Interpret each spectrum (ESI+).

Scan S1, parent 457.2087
72.0814 , 2 (C4H10N+)
97.0764 , 2 (C5H9N2+)
110.0237 , 1
114.1028 , 4 (C5H12N3+)
115.0868 , 2 (C5H11N2O+)
152.0706 , 10 (C8H10NO2+)
169.0972 , 3 (C8H13N2O2+)
170.0812 , 3 (C8H12NO3+)
194.0923 , 36 (C9H12N3O2+)
212.1028 , 1 (C9H14N3O3+)
277.1656 , 3
309.0745 , 1
379.1647 , 2 (C22H23N2O4+)
380.1497 , 3 (C22H22NO5+)
404.1581 , 2
422.1713 , 4 (C23H24N3O5+)
440.1831 , 2 (C23H26N3O6+)
457.2077 , 100 (precursor)
What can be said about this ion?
Best ion formula, uncertain: C23H29N4O6+. Confidence 0.55. It comes off at 3.6 min.

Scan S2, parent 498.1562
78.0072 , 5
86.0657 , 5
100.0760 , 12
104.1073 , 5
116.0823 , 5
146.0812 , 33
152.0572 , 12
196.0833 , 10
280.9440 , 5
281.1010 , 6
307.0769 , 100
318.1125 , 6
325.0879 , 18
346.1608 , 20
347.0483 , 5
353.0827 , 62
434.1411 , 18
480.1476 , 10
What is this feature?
Losses from the precursor: CH2O2 + H2O to 434.1411. By mass alone: 146.0812 C6H12NO3+, 104.1073 C5H14NO+, 100.0760 C5H10NO+. It comes off at 1.9 min.

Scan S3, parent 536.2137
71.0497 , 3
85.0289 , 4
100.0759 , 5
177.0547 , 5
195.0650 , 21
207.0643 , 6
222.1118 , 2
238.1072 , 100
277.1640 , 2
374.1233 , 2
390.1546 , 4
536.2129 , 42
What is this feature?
Ranked ion formulas (unconfirmed): C26H34NO11+, score 0.69. Assuming C26H34NO11+: fragments: 390.1546 C20H24NO7+, 238.1072 C12H16NO4+, 207.0643 C11H11O4+, 195.0650 C10H11O4+, 177.0547 C10H9O3+, 85.0289 C4H5O2+. It comes off at 1.9 min.

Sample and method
Organism: Senegalia roemeriana
Instrument: Orbitrap Fusion
Setting: botanical garden, adult live plants
Title: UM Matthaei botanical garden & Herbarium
